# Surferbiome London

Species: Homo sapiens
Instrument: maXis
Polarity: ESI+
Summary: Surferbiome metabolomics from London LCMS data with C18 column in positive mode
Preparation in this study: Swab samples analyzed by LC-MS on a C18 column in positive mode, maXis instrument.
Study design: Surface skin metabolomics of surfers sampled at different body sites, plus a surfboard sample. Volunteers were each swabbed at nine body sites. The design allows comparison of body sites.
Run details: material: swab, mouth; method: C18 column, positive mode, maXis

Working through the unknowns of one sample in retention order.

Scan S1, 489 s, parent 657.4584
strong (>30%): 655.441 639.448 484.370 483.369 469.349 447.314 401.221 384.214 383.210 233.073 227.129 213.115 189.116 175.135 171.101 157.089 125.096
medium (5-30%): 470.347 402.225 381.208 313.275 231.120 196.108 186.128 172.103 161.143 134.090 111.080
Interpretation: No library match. No confident formula. Fragments with one fitting formula: 171.101 C9H15O3+, 125.096 C8H13O+, 111.080 C7H11O+.

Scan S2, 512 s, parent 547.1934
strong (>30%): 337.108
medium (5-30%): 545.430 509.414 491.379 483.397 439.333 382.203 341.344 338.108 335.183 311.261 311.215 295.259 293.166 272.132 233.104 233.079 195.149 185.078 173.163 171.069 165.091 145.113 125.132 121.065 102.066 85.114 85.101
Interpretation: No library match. No confident formula. Fragments with one fitting formula: 125.132 C9H17+, 121.065 C8H9O+, 85.101 C6H13+.

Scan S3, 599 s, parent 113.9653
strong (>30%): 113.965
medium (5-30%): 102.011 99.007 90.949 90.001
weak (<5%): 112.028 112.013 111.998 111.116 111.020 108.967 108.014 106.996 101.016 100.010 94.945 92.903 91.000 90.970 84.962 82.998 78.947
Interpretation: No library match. No confident formula.
